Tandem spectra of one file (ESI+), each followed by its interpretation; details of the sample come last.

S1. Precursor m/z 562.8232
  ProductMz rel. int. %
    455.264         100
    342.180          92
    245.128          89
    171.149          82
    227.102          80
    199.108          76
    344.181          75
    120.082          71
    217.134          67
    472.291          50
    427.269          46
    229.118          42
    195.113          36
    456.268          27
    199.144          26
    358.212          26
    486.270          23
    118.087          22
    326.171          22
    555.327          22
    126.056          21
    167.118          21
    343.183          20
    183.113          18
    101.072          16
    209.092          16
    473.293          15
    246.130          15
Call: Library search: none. Formula: undetermined. Low-mass fragments fit 118.087 C5H12NO2+, 101.072 C4H9N2O+. Eluted at 5.2 min.

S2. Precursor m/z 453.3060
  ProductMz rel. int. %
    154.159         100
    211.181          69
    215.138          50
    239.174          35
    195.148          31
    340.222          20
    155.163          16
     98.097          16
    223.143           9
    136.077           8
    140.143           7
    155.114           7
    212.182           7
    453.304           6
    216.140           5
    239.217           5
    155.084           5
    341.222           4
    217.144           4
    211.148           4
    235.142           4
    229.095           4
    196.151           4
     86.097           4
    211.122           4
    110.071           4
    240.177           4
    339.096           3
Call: C23H41N4O5+; most likely C23H40N4O5 as [M+H]+. No structure assigned. Eluted at 5.2 min.
Peak formulas, by exact mass: m/z 98.097 C6H12N+ | m/z 136.077 C8H10NO+ | m/z 140.143 C9H18N+ | m/z 154.159 C10H20N+ | m/z 155.084 C12H11+ | m/z 195.148 C11H19N2O+ | m/z 211.148 C16H19+ | m/z 211.181 C12H23N2O+ | m/z 215.138 C10H19N2O3+ | m/z 235.142 C8H19N4O4+ | m/z 340.222 C17H30N3O4+ | m/z 453.304 C23H41N4O5+ (precursor)

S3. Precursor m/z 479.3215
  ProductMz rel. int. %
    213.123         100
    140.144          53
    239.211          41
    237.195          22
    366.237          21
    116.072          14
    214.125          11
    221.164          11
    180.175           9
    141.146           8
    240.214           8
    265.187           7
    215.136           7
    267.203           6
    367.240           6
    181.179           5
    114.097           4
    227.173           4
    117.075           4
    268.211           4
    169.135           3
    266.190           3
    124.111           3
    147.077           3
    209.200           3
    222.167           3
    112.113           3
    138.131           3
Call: C25H43N4O5+; most likely C25H42N4O5 as [M+H]+. No structure assigned. Eluted at 5.4 min.
Peak formulas, by exact mass: m/z 116.072 C5H10NO2+ | m/z 140.144 C9H18N+ | m/z 180.175 C12H22N+ | m/z 213.123 C10H17N2O3+ | m/z 239.211 C14H27N2O+ | m/z 265.187 C10H25N4O4+ | m/z 267.203 C10H27N4O4+ | m/z 366.237 C19H32N3O4+

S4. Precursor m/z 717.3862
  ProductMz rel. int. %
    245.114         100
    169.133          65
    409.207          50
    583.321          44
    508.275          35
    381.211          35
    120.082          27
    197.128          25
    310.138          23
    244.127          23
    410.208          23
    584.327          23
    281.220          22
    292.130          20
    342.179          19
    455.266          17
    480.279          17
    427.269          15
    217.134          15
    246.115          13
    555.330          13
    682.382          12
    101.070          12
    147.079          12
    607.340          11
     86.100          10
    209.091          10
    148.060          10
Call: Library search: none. Formula: undetermined. Losses from the precursor: C6H10O5 to 555.330. Low-mass fragments fit 101.070 C4H9N2O+. Eluted at 5.5 min.

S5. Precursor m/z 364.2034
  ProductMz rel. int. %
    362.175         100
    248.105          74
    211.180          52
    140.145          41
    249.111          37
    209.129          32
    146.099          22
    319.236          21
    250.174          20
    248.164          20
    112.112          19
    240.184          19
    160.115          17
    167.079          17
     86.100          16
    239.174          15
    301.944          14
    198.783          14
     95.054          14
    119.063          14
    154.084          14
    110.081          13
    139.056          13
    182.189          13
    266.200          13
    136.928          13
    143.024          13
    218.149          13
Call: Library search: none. Formula: undetermined. Low-mass fragments fit 140.145 C9H18N+, 112.112 C7H14N+. Eluted at 5.5 min.

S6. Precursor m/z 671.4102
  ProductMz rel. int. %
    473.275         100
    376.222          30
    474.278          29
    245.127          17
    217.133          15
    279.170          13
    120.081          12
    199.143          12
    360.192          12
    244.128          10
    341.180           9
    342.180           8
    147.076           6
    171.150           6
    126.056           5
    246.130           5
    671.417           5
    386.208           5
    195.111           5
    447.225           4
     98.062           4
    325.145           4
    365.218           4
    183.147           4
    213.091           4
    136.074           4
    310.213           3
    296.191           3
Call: Tentatively CC(C)CC(NC(=O)C(Cc1ccccc1)NC(=O)C1CCCN1C(=O)C1CCCN1C(=O)C(NC(=O)C(N)C(C)C)C(C)C)C(=O)O or a related isomer (C35H54N6O7, [M+H]+). Eluted at 5.2 min.
Candidates for C35H54N6O7 [M+H]+, with the chance of each: CC(C)CC(NC(=O)C(Cc1ccccc1)NC(=O)C1CCCN1C(=O)C1CCCN1C(=O)C(NC(=O)C(N)C(C)C)C(C)C)C(=O)O: 55% | CCC(C)C(NC(=O)C(Cc1ccccc1)NC(=O)C1CCCN1C(=O)C1CCCN1C(=O)C(NC(=O)C(N)C(C)C)C(C)C)C(=O)O (in silico): 5% | other: 40%
Peak formulas, by exact mass: m/z 98.062 C5H8NO+ | m/z 120.081 C8H10N+ | m/z 126.056 C6H8NO2+ | m/z 171.150 C9H19N2O+ | m/z 217.133 C13H17N2O+ | m/z 447.225 C22H31N4O6+ | m/z 671.417 C35H55N6O7+ (precursor)

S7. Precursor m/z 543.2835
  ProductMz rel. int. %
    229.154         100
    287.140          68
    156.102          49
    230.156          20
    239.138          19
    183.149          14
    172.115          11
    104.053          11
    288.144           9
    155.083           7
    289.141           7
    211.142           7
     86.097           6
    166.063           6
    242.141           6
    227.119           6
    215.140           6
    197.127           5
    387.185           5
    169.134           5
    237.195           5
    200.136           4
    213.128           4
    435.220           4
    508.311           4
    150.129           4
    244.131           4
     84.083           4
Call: Ion formula probably C25H43N4O7S+. This scan alone may not settle the call. Eluted at 5.2 min.
Peak formulas, by exact mass: m/z 84.083 C5H10N+ | m/z 86.097 C5H12N+ | m/z 104.053 C4H10NS+ | m/z 150.129 C10H16N+ | m/z 155.083 C7H11N2O2+ | m/z 156.102 C8H14NO2+ | m/z 166.063 C7H8N3O2+ | m/z 169.134 C9H17N2O+ | m/z 172.115 C9H18NS+ | m/z 183.149 C10H19N2O+ | m/z 211.142 C6H19N4O4+ | m/z 213.128 C15H17O+ | m/z 215.140 C10H19N2O3+ | m/z 229.154 C11H21N2O3+ | m/z 242.141 C12H20NO4+ | m/z 244.131 C10H18N3O4+

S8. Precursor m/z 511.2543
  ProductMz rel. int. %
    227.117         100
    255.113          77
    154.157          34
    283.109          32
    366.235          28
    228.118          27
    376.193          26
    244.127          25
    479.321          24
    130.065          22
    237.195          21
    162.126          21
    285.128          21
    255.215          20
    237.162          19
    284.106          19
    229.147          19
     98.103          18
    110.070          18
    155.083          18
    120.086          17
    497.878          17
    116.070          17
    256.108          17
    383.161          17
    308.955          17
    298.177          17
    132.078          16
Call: C27H35N4O6+; most likely C27H34N4O6 as [M+H]+. No structure assigned. This scan alone may not settle the call. Eluted at 5.6 min.
Peak formulas, by exact mass: m/z 110.070 C5H8N3+ | m/z 116.070 C5H10NO2+ | m/z 130.065 C9H8N+ | m/z 132.078 C4H10N3O2+ | m/z 155.083 C7H11N2O2+ | m/z 229.147 C13H17N4+ | m/z 237.162 C13H21N2O2+ | m/z 256.108 C14H14N3O2+ | m/z 283.109 C16H15N2O3+ | m/z 284.106 C15H14N3O3+ | m/z 285.128 C21H17O+ | m/z 298.177 C14H24N3O4+ | m/z 376.193 C24H26NO3+ | m/z 383.161 C21H23N2O5+

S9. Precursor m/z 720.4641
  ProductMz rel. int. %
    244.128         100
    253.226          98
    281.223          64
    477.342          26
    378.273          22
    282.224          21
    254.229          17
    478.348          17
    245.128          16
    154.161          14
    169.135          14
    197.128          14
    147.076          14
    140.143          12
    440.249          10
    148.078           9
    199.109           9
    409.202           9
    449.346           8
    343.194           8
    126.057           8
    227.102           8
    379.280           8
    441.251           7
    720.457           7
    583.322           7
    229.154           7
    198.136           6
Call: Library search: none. Formula: undetermined. Low-mass fragments fit 154.161 C10H20N+, 140.143 C9H18N+, 126.057 C6H8NO2+. Eluted at 5.5 min.

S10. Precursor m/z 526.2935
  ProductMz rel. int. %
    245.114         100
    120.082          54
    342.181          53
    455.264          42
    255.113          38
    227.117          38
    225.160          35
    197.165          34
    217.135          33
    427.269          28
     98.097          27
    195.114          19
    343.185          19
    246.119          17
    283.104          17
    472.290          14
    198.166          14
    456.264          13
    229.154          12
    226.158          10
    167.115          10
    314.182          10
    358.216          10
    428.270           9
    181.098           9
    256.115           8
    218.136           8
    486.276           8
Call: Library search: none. Formula: undetermined. Low-mass fragments fit 98.097 C6H12N+. Eluted at 5.5 min.

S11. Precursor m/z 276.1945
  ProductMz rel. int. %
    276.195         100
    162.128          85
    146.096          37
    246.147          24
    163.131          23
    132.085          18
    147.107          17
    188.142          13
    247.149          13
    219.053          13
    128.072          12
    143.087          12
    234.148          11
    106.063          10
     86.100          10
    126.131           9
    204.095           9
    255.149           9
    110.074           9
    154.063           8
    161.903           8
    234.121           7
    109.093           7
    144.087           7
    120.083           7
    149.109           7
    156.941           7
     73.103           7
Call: Ion formula probably C17H26NO2+. This scan alone may not settle the call. Eluted at 5.5 min.
Candidates for C17H25NO2 [M+H]+, with the chance of each: Cc1cccc(N(C(C=O)C(C)C)C(C=O)C(C)C)c1: 11% | other: 89%
Peak formulas, by exact mass: m/z 73.103 C5H13+ | m/z 120.083 C8H10N+ | m/z 128.072 C6H10NO2+ | m/z 143.087 C11H11+ | m/z 146.096 C10H12N+ | m/z 162.128 C11H16N+ | m/z 188.142 C13H18N+ | m/z 234.148 C14H20NO2+ | m/z 246.147 C15H20NO2+ | m/z 276.195 C17H26NO2+ (precursor)

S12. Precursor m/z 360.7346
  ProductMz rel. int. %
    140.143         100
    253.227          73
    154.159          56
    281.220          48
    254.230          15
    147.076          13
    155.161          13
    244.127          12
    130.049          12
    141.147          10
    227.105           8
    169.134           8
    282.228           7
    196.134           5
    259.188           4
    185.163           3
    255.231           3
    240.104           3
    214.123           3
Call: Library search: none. Formula: undetermined. Low-mass fragments fit 154.159 C10H20N+, 140.143 C9H18N+. Eluted at 5.5 min.

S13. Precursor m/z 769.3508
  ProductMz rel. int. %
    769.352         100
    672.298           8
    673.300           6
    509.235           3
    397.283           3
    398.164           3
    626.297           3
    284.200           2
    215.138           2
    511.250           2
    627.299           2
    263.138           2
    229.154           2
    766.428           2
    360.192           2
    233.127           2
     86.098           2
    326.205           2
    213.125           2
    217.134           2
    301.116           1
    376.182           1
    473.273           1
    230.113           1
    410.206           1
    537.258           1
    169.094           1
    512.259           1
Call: C39H50N6NaO9+; most likely C39H50N6O9 as [M+Na]+. No structure assigned. Class: Polypeptides. Another ion of the same compound would help confirm this. Eluted at 5.4 min.
Peak formulas, by exact mass: m/z 86.098 C5H12N+ | m/z 769.352 C39H50N6NaO9+ (precursor)

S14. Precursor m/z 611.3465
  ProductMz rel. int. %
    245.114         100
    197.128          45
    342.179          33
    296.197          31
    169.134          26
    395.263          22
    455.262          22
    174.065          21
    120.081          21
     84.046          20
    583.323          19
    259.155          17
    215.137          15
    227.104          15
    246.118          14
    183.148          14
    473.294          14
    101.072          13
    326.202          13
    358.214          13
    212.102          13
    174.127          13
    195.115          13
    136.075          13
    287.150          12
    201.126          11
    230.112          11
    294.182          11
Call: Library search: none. Formula: undetermined. Low-mass fragments fit 101.072 C4H9N2O+, 84.046 C4H6NO+. Often a marker: 84.046 (glutamate or glutamine fragment); isomers are possible. Eluted at 5.3 min.

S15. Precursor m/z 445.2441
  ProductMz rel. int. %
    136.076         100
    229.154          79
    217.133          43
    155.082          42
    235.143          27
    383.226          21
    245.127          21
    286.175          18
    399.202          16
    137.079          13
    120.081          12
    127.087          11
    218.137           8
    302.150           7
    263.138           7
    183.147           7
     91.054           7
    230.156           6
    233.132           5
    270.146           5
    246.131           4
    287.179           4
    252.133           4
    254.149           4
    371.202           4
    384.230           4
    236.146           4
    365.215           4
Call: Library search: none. Tentative formulas, best first: C23H33N4O5+ (97% of fragment height). Losses from the precursor: C2H6O to 399.202. Eluted at 5.2 min.

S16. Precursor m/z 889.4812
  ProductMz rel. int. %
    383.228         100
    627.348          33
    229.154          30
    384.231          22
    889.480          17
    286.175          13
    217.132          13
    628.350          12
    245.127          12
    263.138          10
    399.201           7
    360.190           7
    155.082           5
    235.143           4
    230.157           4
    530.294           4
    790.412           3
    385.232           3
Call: Tentatively CCC(C)C(NC(=O)C1CCCN1C(=O)CNC(=O)C1CCCN1C(=O)C(Cc1ccccc1)NC(=O)C1CCCN1C(=O)C(Cc1ccc(O)cc1)NC(=O)C(N)C(C)C)C(=O)O or a related isomer (C46H64N8O10, [M+H]+). Eluted at 5.2 min.
Candidates for C46H64N8O10 [M+H]+, with the chance of each: CCC(C)C(NC(=O)C1CCCN1C(=O)CNC(=O)C1CCCN1C(=O)C(Cc1ccccc1)NC(=O)C1CCCN1C(=O)C(Cc1ccc(O)cc1)NC(=O)C(N)C(C)C)C(=O)O: 38% | other: 62%
Peak formulas, by exact mass: m/z 155.082 C7H11N2O2+ | m/z 889.480 C46H65N8O10+ (precursor)

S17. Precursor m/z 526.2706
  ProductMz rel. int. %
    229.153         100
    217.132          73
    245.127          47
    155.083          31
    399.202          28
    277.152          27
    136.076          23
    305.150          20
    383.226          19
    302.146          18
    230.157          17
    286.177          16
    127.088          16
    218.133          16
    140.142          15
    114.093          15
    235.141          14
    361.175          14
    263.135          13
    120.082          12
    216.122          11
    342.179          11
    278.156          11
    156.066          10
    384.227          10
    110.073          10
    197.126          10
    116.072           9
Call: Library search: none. Formula: undetermined. Low-mass fragments fit 140.142 C9H18N+, 116.072 C5H10NO2+. Eluted at 5.3 min.

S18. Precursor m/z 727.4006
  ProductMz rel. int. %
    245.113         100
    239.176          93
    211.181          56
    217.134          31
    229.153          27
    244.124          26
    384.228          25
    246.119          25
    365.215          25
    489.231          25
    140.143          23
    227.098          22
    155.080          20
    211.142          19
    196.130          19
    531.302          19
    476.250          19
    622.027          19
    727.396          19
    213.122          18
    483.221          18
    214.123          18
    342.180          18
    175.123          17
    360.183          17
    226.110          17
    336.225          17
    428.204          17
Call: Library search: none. Formula: undetermined. Low-mass fragments fit 140.143 C9H18N+. Eluted at 5.3 min.

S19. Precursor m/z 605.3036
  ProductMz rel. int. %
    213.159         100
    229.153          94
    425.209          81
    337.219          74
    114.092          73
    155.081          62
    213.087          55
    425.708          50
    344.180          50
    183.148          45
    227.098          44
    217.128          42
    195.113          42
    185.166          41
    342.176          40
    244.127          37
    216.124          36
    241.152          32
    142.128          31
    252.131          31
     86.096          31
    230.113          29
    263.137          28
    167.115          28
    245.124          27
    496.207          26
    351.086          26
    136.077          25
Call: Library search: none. Formula: undetermined. Low-mass fragments fit 86.096 C5H12N+. Often a marker: 86.096 (leucine or isoleucine immonium); isomers are possible. Eluted at 5.4 min.

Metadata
Organism or sample type: Staphylococcus aureus
Instrument: maxis
Preparation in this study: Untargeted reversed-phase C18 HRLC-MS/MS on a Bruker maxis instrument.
Run details: medium: RPMI
Title: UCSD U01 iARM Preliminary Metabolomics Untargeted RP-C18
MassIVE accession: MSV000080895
